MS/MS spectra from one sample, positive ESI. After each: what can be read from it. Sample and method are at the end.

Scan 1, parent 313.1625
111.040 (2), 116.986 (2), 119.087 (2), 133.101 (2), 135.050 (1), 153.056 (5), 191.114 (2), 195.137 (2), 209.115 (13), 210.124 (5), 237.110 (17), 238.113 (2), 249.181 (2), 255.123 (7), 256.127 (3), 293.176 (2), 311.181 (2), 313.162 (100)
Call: Ion formula probably C14H26NaO6+. This scan alone may not settle the call. It comes off at 223 s.
Assigned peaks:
  m/z 133.101 C10H13+
  m/z 195.137 C12H19O2+
  m/z 209.115 C10H18NaO3+
  m/z 210.124 C12H18O3+•
  m/z 237.110 C11H18NaO4+
  m/z 313.162 C14H26NaO6+ (precursor)

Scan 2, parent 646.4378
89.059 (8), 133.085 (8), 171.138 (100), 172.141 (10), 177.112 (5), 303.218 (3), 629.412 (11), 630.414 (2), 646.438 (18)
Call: Likely CCCCCCCC(=O)OCCOCCOCCOCCOCCOCCOCCOCCOCCOCCOCCO (C30H60O13, [M+NH4]+). Class: Fatty Acyls. It comes off at 233 s.
Chance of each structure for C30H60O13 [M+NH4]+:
  73% CCCCCCCC(=O)OCCOCCOCCOCCOCCOCCOCCOCCOCCOCCOCCO
  7% CCCCC(CC)C(=O)OCCOCCOCCOCCOCCOCCOCCOCCOCCOCCOCCO
  20% none of these
Assigned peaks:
  m/z 89.059 C4H9O2+
  m/z 133.085 C6H13O3+
  m/z 171.138 C10H19O2+
  m/z 177.112 C8H17O4+
  m/z 629.412 C30H61O13+
  m/z 646.438 C30H64NO13+ (precursor)

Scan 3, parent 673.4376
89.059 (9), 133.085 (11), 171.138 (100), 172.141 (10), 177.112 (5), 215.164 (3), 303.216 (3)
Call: Tentatively CCCCCCCC(=O)OCCOCCOCCOCCOCCOCCOCCOCCOCCOCCOCCOCCO (C32H64O14, [M+H]+). Class: Fatty Acyls. It comes off at 234 s.
Chance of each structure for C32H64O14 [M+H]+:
  69% CCCCCCCC(=O)OCCOCCOCCOCCOCCOCCOCCOCCOCCOCCOCCOCCO
  8% CCCCC(CC)C(=O)OCCOCCOCCOCCOCCOCCOCCOCCOCCOCCOCCOCCO
  23% none of these
Assigned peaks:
  m/z 89.059 C4H9O2+
  m/z 133.085 C6H13O3+
  m/z 171.138 C10H19O2+
  m/z 177.112 C8H17O4+

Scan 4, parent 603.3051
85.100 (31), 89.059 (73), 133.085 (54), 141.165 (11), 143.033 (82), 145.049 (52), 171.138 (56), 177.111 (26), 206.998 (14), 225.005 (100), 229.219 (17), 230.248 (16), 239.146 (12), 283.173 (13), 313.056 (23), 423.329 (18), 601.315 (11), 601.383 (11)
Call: Fragments with one fitting formula: 171.138 C10H19O2+, 141.165 C10H21+, 89.059 C4H9O2+, 85.100 C6H13+. Commonly read as 89.059 (polyethylene glycol unit), though other structures fit. Formula: undetermined. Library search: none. It comes off at 240 s.

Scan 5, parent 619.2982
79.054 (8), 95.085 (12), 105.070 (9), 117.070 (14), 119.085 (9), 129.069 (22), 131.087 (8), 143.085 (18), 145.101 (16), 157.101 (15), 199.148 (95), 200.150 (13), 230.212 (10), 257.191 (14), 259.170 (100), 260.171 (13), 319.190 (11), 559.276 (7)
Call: Fragments with one fitting formula: 157.101 C12H13+, 145.101 C11H13+, 143.085 C11H11+, 119.085 C9H11+, 117.070 C9H9+, 105.070 C8H9+, 95.085 C7H11+, 79.054 C6H7+. Formula: undetermined. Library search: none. It comes off at 246 s.

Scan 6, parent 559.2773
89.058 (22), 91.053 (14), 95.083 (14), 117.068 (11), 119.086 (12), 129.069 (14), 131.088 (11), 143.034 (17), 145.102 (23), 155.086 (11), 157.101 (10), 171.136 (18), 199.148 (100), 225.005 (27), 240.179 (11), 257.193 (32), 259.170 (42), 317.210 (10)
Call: Fragments with one fitting formula: 157.101 C12H13+, 155.086 C12H11+, 145.102 C11H13+, 119.086 C9H11+. Formula: undetermined. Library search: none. It comes off at 248 s.

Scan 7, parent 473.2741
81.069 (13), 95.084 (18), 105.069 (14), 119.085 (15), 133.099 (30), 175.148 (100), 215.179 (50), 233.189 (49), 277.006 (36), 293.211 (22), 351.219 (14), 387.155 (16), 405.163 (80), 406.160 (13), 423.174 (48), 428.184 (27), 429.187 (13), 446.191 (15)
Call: Ion formula probably C24H41O9+. It comes off at 253 s.

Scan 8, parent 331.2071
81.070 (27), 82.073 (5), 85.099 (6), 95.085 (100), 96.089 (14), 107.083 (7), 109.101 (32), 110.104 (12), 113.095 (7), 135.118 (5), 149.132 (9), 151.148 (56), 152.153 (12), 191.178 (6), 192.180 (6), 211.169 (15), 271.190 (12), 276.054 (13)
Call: Fragments with one fitting formula: 151.148 C11H19+, 149.132 C11H17+, 109.101 C8H13+, 95.085 C7H11+, 81.070 C6H9+. Formula: undetermined. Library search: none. It comes off at 263 s.

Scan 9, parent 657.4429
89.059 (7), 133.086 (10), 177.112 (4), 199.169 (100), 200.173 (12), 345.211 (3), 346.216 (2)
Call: Likely CCCCCCCCCC(=O)OCCOCCOCCOCCOCCOCCOCCOCCOCCOCCOCCO (C32H64O13, [M+H]+). It comes off at 275 s.
Chance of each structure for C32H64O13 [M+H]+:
  73% CCCCCCCCCC(=O)OCCOCCOCCOCCOCCOCCOCCOCCOCCOCCOCCO
  27% none of these
Assigned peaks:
  m/z 89.059 C4H9O2+
  m/z 133.086 C6H13O3+
  m/z 177.112 C8H17O4+
  m/z 199.169 C12H23O2+

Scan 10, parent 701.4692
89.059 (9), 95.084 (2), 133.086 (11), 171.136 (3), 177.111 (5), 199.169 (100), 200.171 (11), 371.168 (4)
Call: Tentatively CCCCCCCCCC(=O)OCCOCCOCCOCCOCCOCCOCCOCCOCCOCCOCCOCCO or a related isomer (C34H68O14, [M+H]+). Class: Fatty Acyls. It comes off at 275 s.
Chance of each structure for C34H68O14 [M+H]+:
  43% CCCCCCCCCC(=O)OCCOCCOCCOCCOCCOCCOCCOCCOCCOCCOCCOCCO
  57% none of these
Assigned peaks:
  m/z 89.059 C4H9O2+
  m/z 133.086 C6H13O3+
  m/z 177.111 C8H17O4+
  m/z 199.169 C12H23O2+

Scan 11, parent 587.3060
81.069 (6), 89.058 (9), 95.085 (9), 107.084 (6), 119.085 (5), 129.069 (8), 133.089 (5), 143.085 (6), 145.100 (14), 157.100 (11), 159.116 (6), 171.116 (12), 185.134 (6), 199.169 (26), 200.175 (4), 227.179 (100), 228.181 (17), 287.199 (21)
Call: Ion formula probably C29H47O12+. This scan alone may not settle the call. It comes off at 277 s.
Assigned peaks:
  m/z 81.069 C6H9+
  m/z 95.085 C7H11+
  m/z 119.085 C9H11+
  m/z 129.069 C10H9+
  m/z 143.085 C11H11+
  m/z 145.100 C11H13+
  m/z 159.116 C12H15+
  m/z 171.116 C13H15+
  m/z 199.169 C12H23O2+
  m/z 227.179 C17H23+
  m/z 287.199 C19H27O2+

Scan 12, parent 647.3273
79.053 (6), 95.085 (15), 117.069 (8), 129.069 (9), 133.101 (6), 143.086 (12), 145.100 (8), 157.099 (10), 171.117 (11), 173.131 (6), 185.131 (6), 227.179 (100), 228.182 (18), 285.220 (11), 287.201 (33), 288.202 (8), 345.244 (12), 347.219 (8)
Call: Ion formula probably C31H51O14+. This ion alone may not settle the call. It comes off at 279 s.
Assigned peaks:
  m/z 79.053 C6H7+
  m/z 95.085 C7H11+
  m/z 117.069 C9H9+
  m/z 129.069 C10H9+
  m/z 133.101 C10H13+
  m/z 143.086 C11H11+
  m/z 171.117 C13H15+
  m/z 173.131 C13H17+
  m/z 227.179 C17H23+
  m/z 285.220 C20H29O+
  m/z 287.201 C19H27O2+
  m/z 345.244 C22H33O3+

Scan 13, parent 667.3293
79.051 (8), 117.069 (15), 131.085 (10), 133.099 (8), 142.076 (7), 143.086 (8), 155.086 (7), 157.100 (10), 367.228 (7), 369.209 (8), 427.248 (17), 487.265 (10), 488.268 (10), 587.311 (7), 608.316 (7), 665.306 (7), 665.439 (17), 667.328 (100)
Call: Neutral losses: C6H12O6 to 487.265. Fragments with one fitting formula: 157.100 C12H13+, 155.086 C12H11+, 143.086 C11H11+, 131.085 C10H11+. Formula: undetermined. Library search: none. It comes off at 281 s.

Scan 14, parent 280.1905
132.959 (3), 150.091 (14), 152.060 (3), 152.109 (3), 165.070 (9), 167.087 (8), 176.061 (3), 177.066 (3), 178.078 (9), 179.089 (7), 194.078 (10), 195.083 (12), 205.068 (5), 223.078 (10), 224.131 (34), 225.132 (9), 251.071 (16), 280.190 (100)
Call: Ion C16H26NO3+, likely [M+H]+ of C16H25NO3; structure open. It comes off at 282 s.

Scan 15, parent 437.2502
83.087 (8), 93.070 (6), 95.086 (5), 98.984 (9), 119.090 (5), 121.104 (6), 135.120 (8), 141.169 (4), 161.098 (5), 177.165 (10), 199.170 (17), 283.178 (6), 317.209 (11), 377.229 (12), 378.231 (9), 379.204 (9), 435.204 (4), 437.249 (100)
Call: Ion formula probably C22H38NaO7+. It comes off at 283 s.

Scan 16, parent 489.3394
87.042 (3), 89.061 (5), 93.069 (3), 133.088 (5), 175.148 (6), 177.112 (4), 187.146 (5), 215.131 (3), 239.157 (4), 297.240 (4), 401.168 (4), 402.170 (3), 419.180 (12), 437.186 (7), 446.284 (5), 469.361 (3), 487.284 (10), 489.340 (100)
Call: Fragments with one fitting formula: 93.069 C7H9+. Formula: undetermined. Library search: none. It comes off at 292 s.

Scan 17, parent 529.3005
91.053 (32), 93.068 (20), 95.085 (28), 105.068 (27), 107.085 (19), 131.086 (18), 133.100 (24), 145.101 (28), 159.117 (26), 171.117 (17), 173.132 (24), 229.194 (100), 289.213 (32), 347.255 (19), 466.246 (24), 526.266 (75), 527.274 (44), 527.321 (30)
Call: Fragments with one fitting formula: 173.132 C13H17+, 171.117 C13H15+, 159.117 C12H15+, 145.101 C11H13+, 131.086 C10H11+, 107.085 C8H11+, 95.085 C7H11+. Formula: undetermined. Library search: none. It comes off at 295 s.

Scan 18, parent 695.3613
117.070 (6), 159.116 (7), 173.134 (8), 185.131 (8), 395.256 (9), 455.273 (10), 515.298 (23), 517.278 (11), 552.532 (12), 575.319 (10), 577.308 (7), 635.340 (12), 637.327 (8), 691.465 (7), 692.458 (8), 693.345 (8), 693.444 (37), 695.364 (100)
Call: Neutral losses: C2H4O2 to 635.340, C6H12O6 to 515.298. Fragments with one fitting formula: 159.116 C12H15+, 117.070 C9H9+. Formula: undetermined. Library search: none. It comes off at 295 s.

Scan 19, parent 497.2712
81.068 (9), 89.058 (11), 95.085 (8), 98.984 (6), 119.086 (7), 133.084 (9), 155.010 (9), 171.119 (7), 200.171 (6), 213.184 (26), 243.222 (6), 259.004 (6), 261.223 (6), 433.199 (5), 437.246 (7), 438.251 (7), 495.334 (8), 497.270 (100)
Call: Fragments with one fitting formula: 119.086 C9H11+, 95.085 C7H11+. Formula: undetermined. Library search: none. It comes off at 295 s.

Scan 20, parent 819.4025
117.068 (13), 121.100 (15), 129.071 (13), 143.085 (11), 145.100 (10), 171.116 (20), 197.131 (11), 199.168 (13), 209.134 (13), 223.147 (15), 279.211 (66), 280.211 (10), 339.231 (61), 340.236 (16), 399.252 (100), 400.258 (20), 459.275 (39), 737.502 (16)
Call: Fragments with one fitting formula: 171.116 C13H15+, 145.100 C11H13+, 143.085 C11H11+, 129.071 C10H9+. Formula: undetermined. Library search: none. It comes off at 296 s.

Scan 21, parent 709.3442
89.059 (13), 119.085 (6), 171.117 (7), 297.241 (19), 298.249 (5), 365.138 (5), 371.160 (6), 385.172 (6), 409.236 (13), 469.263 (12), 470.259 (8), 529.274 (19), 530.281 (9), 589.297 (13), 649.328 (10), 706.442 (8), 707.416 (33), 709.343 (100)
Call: Fragments with one fitting formula: 171.117 C13H15+, 119.085 C9H11+, 89.059 C4H9O2+. Commonly read as 89.059 (polyethylene glycol unit), though other structures fit. Formula: undetermined. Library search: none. It comes off at 296 s.

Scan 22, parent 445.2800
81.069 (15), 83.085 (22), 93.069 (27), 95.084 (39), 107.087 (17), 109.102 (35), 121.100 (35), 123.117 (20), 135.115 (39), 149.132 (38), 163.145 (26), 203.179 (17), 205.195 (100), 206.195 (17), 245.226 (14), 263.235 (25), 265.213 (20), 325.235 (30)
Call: Ion C23H41O8+, likely [M+H]+ of C23H40O8; structure open. It comes off at 309 s.
Assigned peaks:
  m/z 83.085 C6H11+
  m/z 93.069 C7H9+
  m/z 109.102 C8H13+
  m/z 121.100 C9H13+
  m/z 123.117 C9H15+
  m/z 149.132 C11H17+
  m/z 203.179 C15H23+
  m/z 205.195 C15H25+
  m/z 245.226 C18H29+
  m/z 263.235 C18H31O+
  m/z 325.235 C19H33O4+

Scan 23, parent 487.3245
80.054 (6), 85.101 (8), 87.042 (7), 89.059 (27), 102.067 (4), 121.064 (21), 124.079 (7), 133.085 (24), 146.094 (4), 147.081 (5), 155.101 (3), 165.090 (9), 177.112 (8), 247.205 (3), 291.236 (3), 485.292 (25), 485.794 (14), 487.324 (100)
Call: Fragments with one fitting formula: 89.059 C4H9O2+, 85.101 C6H13+. Commonly read as 89.059 (polyethylene glycol unit), though other structures fit. Formula: undetermined. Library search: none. It comes off at 320 s.

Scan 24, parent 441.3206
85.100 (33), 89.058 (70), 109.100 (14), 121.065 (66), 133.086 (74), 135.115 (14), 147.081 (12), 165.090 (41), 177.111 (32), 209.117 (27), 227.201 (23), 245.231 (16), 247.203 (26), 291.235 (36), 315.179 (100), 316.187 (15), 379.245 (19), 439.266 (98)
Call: Tentatively CCCCCCC(C)(C)c1ccc(OCCOCCOCCOCCOCCO)cc1 or a related isomer (C25H44O6, [M+H]+). It comes off at 327 s.
Chance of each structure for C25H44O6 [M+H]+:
  21% CCCCCCC(C)(C)c1ccc(OCCOCCOCCOCCOCCO)cc1
  12% CCCCCCCCCc1ccc(OCCOCCOCCOCCOCCO)cc1
  67% none of these
Assigned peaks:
  m/z 85.100 C6H13+
  m/z 109.100 C8H13+
  m/z 121.065 C8H9O+
  m/z 147.081 C10H11O+
  m/z 165.090 C10H13O2+
  m/z 209.117 C12H17O3+
  m/z 227.201 C14H27O2+
  m/z 315.179 C16H27O6+
  m/z 379.245 C22H35O5+

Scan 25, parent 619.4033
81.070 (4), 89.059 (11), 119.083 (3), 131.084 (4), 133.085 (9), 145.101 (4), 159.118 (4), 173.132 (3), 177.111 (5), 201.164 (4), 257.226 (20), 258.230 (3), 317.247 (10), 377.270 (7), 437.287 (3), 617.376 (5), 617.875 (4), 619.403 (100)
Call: Fragments with one fitting formula: 173.132 C13H17+, 145.101 C11H13+, 89.059 C4H9O2+, 81.070 C6H9+. Commonly read as 89.059 (polyethylene glycol unit), though other structures fit. Formula: undetermined. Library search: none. It comes off at 328 s.

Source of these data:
Organism or sample type: Homo sapiens
MS platform: maXis
Study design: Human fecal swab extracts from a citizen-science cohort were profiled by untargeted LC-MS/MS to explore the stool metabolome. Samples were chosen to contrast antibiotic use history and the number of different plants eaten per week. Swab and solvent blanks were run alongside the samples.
Material: feces (swab extract)
Extract: 90% ethanol
Dataset: AMG 500 09202016
